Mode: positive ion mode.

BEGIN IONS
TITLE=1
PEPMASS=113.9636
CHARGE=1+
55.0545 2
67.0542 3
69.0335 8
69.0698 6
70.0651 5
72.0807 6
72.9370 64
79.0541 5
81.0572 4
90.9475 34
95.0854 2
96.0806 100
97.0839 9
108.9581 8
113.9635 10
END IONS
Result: Probably not a sample metabolite as such: iron adduct ion, FeC2H4NO+. This scan alone may not settle the call. (p = 0.95). Retention time: 13 s.

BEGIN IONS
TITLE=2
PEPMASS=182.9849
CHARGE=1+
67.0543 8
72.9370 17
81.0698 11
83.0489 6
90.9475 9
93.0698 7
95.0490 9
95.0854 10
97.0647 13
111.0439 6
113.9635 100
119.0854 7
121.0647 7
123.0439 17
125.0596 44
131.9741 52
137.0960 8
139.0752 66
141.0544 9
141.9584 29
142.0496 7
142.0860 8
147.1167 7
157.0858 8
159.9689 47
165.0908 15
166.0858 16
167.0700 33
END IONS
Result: Probably not a sample metabolite as such: iron adduct ion, FeC5H7N2O2+. (p = 0.94). Retention time: 14 s.

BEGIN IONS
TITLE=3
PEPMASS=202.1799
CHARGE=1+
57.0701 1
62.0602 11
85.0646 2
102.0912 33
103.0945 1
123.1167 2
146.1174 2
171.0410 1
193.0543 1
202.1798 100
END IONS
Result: Likely 4-Hydroxy-1-(2-hydroxyethyl)-2,2,6,6-tetramethylpiperidine, CC1(C)CC(O)CC(C)(C)N1CCO (C11H23NO2, [M+H]+). Likely class: Piperidines. (p = 0.78). Retention time: 16 s.
Peak assignments: m/z 62.0602 C2H8NO+; m/z 85.0646 C5H9O+; m/z 102.0912 C5H12NO+; m/z 123.1167 C9H15+; m/z 146.1174 C7H16NO2+; m/z 202.1798 C11H24NO2+ precursor
Chance of each structure for C11H23NO2 [M+H]+: 4-Hydroxy-1-(2-hydroxyethyl)-2,2,6,6-tetramethylpiperidine, CC1(C)CC(O)CC(C)(C)N1CCO, p=0.78; 1-(2-hydroxyethyl)-2,2,5,6-tetramethylpiperidin-4-ol, CC1C(O)CC(C)(C)N(CCO)C1C, p=0.04; 1-(2-hydroxyethyl)-2,2,5,5-tetramethylpiperidin-4-ol, CC1(C)CN(CCO)C(C)(C)CC1O, p=0.04; something else, p=0.14

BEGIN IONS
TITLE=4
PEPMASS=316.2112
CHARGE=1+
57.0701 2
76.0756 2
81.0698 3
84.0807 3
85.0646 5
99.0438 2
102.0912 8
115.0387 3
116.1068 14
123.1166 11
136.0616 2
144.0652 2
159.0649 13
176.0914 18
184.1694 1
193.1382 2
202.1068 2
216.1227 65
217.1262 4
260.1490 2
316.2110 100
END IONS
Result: Tentatively COC(=O)CCC(=O)OCCN1C(C)(C)CC(O)CC1(C)C (C16H29NO5, [M+H]+). (p = 0.64). Retention time: 16 s.
Peak assignments: m/z 81.0698 C6H9+; m/z 84.0807 C5H10N+; m/z 85.0646 C5H9O+; m/z 102.0912 C5H12NO+; m/z 115.0387 C5H7O3+; m/z 116.1068 C6H14NO+; m/z 123.1166 C9H15+; m/z 159.0649 C7H11O4+; m/z 176.0914 C7H14NO4+; m/z 216.1227 C10H18NO4+; m/z 316.2110 C16H30NO5+ precursor
Chance of each structure for C16H29NO5 [M+H]+: COC(=O)CCC(=O)OCCN1C(C)(C)CC(O)CC1(C)C, p=0.64; C=C(CC(=O)OC)OOCCN1C(C)(C)CC(O)CC1(C)C, p=0.06; COC(=O)CCC(=O)OCCN1C(C)(C)CCC(O)C1(C)C, p=0.03; something else, p=0.27

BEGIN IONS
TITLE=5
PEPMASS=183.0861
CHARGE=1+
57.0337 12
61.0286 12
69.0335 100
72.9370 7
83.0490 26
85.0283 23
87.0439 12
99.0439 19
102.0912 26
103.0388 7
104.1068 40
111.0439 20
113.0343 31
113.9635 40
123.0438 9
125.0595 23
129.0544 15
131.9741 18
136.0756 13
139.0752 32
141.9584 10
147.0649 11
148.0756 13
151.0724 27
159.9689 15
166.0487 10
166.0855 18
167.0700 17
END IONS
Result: [M+H]+ of C6H14O6; a weak lead is Mannitol, OCC(O)C(O)C(O)C(O)CO or something close to it. Much of the strong signal is not assigned to this ion. Retention time: 16 s.

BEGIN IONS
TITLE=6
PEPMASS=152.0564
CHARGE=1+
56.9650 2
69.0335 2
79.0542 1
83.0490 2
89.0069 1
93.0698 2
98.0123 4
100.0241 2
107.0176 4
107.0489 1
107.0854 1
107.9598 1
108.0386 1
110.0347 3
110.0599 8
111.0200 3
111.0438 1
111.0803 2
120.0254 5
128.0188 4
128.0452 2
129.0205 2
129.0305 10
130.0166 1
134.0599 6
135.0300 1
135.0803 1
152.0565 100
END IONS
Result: Ion formula C5H6N5O+; adduct and structure open. Retention time: 16 s.

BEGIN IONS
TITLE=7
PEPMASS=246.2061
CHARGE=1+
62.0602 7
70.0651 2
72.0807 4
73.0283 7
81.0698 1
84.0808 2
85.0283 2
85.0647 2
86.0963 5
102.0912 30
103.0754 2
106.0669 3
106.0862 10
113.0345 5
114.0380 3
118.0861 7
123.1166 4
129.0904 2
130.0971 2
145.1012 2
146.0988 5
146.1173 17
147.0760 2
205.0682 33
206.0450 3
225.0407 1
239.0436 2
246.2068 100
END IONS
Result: Ion C13H28NO3+, likely [M+H]+ of C13H27NO3; structure open. (p = 0.72). Retention time: 18 s.
Peak assignments: m/z 62.0602 C2H8NO+; m/z 70.0651 C4H8N+; m/z 72.0807 C4H10N+; m/z 73.0283 C3H5O2+; m/z 81.0698 C6H9+; m/z 84.0808 C5H10N+; m/z 85.0283 C4H5O2+; m/z 85.0647 C5H9O+; m/z 86.0963 C5H12N+; m/z 102.0912 C5H12NO+; m/z 103.0754 C5H11O2+; m/z 106.0862 C4H12NO2+; m/z 118.0861 C5H12NO2+; m/z 123.1166 C9H15+; m/z 129.0904 C7H13O2+; m/z 146.1173 C7H16NO2+; m/z 246.2068 C13H28NO3+ precursor
Chance of each structure for C13H27NO3 [M+H]+: CC1(C)CC(O)CC(C)(C)N1CCOCCO (in silico), p=0.13; CC1CC(C)C(CN(CCO)CCO)C(O)C1, p=0.04; something else, p=0.83

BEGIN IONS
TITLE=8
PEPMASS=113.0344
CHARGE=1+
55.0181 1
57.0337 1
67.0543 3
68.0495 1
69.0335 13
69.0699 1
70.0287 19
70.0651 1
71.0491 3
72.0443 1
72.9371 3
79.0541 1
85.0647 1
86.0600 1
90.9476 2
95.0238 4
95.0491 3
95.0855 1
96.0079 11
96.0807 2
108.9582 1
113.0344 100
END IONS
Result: Likely Uracil, O=c1cc[nH]c(=O)[nH]1 (C4H4N2O2, [M+H]+). Likely class: Diazines. (p = 0.77). Retention time: 18 s.
Peak assignments: m/z 70.0287 C3H4NO+; m/z 95.0238 C4H3N2O+; m/z 96.0079 C4H2NO2+; m/z 113.0344 C4H5N2O2+ precursor
Chance of each structure for C4H4N2O2 [M+H]+: Uracil, O=c1cc[nH]c(=O)[nH]1, p=0.77; something else, p=0.23

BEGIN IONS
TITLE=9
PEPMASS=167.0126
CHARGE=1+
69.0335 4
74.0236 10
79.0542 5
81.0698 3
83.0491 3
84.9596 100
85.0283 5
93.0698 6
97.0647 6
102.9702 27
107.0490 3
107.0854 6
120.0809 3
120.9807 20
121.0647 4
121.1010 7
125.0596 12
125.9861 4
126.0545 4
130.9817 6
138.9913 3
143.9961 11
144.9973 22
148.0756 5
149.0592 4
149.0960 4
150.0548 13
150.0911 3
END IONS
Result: Reads as inorganic or metal-containing ion. This scan alone may not settle the call. (p = 0.78). Retention time: 18 s.

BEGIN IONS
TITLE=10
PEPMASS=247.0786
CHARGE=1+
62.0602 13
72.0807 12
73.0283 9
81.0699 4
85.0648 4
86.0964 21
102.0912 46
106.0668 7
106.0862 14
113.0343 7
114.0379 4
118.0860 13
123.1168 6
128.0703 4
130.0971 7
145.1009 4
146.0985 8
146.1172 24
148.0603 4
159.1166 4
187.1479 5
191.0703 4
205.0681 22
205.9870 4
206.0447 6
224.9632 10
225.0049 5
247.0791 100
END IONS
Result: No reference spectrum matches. No formula scored well. Precursor loses C2H2O to 205.0681. Small ions: 159.1166 C12H15+, 145.1009 C11H13+, 128.0703 C6H10NO2+, 113.0343 C4H5N2O2+, 85.0648 C5H9O+, 81.0699 C6H9+, 73.0283 C3H5O2+, 72.0807 C4H10N+, 62.0602 C2H8NO+. Retention time: 19 s.

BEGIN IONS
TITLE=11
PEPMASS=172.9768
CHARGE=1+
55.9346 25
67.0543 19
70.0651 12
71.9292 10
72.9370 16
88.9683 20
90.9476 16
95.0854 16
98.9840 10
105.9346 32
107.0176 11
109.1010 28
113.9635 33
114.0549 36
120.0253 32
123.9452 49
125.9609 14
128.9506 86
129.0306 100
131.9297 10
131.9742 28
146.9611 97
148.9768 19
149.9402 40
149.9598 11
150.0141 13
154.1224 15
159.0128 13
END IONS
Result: Reads as inorganic or metal-containing ion. (p = 0.80). Retention time: 19 s.

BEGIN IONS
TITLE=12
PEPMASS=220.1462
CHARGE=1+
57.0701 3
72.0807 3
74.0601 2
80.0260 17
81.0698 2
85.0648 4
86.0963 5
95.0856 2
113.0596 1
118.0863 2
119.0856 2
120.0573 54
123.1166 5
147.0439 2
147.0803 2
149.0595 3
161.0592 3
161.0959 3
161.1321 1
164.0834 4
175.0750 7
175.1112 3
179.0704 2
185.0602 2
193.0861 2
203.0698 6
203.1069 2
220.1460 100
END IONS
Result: Ion C11H23ClNO+, likely [M+H]+ of C11H22ClNO; structure open. (p = 0.84). Retention time: 20 s.
Peak assignments: m/z 57.0701 C4H9+; m/z 72.0807 C4H10N+; m/z 80.0260 C2H7ClN+; m/z 85.0648 C5H9O+; m/z 86.0963 C5H12N+; m/z 120.0573 C5H11ClN+; m/z 123.1166 C9H15+; m/z 164.0834 C7H15ClNO+; m/z 220.1460 C11H23ClNO+ precursor
Chance of each structure for C11H22ClNO [M+H]+: CC1(C)CC(O)CC(C)(C)N1CCCl (in silico), p=0.17; something else, p=0.83

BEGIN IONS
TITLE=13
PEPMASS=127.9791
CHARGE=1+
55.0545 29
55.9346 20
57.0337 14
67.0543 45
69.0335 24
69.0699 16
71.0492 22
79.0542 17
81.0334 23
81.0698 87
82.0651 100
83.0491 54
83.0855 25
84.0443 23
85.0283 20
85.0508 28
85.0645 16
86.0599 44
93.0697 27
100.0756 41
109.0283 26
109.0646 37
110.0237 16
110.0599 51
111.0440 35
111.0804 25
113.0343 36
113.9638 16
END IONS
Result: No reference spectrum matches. No formula scored well. Retention time: 21 s.

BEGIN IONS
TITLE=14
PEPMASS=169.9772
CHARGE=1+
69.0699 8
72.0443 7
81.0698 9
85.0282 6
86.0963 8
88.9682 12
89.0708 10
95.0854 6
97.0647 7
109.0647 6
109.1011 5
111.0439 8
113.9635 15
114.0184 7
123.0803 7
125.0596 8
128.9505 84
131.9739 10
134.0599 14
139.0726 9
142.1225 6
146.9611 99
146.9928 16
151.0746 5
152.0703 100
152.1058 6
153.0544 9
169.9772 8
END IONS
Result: Probably not a sample metabolite as such: iron adduct ion, FeC4H6N2O2+. (p = 0.88). Retention time: 21 s.

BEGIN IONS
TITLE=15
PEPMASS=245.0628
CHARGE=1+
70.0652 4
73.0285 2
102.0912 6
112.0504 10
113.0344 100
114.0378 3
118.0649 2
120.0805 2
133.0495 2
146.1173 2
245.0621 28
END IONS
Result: Ion formula C8H14NaO7+; adduct and structure open. This ion alone may not settle the call. Much of the strong signal is not assigned to this ion. Retention time: 21 s.

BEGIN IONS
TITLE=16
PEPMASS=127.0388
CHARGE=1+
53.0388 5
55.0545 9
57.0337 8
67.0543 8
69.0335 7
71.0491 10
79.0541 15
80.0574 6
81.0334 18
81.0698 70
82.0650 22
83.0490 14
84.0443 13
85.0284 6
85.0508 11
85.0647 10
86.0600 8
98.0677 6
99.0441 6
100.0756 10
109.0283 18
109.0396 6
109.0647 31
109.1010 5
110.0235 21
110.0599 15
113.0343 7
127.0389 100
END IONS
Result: Ion formula C6H7O3+; adduct and structure open. Retention time: 23 s.

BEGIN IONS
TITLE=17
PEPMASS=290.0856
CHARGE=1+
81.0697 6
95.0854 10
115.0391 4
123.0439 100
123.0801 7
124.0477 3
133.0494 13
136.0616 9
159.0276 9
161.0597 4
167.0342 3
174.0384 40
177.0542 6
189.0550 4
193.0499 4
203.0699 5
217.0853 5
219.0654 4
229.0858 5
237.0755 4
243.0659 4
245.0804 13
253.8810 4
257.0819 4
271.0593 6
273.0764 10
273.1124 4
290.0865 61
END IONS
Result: Ion C10H13N5NaO4+, likely [M+Na]+ of C10H13N5O4; structure open. This scan alone may not settle the call. (p = 0.93). Retention time: 23 s.
Peak assignments: m/z 81.0697 C6H9+; m/z 95.0854 C7H11+; m/z 123.0439 C7H7O2+; m/z 133.0494 C5H9O4+; m/z 136.0616 C5H6N5+; m/z 159.0276 C5H4N4NaO+; m/z 174.0384 C5H5N5NaO+; m/z 290.0865 C10H13N5NaO4+ precursor
Chance of each structure for C10H13N5O4 [M+Na]+: 2'-Deoxyguanosine, N=c1nc(O)c2ncn(C3CC(O)C(CO)O3)c2[nH]1, p=0.25; Nc1nc(=O)c2ncn(C3OC(CO)CC3O)c2[nH]1, p=0.05; Nn1cnc2c(ncn2C2CC(O)C(CO)O2)c1=O, p=0.04; 5-[6-(hydroxyamino)purin-9-yl]-2-(hydroxymethyl)oxolan-3-ol, OCC1OC(n2cnc3c(NO)ncnc32)CC1O, p=0.03; something else, p=0.63

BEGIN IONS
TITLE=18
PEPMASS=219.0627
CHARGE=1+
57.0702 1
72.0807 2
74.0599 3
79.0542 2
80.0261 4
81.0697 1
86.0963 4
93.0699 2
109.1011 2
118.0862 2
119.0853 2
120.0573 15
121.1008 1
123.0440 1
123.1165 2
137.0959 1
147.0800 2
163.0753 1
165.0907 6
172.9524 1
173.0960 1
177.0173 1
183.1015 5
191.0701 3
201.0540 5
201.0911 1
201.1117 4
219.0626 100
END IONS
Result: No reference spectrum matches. No formula scored well. Small ions: 123.0440 C7H7O2+, 119.0853 C9H11+, 93.0699 C7H9+, 86.0963 C5H12N+, 81.0697 C6H9+, 79.0542 C6H7+, 74.0599 C3H8NO+, 72.0807 C4H10N+, 57.0702 C4H9+. Retention time: 24 s.

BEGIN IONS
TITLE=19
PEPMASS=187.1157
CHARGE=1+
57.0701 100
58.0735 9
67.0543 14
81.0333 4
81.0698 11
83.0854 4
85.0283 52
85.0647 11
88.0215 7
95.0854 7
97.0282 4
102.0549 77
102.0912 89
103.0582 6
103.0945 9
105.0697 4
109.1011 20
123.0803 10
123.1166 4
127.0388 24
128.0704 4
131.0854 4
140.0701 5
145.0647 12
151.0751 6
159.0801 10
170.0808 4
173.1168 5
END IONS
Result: Tentative composition C9H16NO3+. What was isolated is the M+1 isotope of that ion. (p = 0.62). Retention time: 24 s.

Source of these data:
Sample origin: Alternaria
MS platform: Q Exactive
This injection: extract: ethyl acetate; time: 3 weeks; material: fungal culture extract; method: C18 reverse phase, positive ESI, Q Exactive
Title: Chemical and Genetic Fungal Diversity
Repository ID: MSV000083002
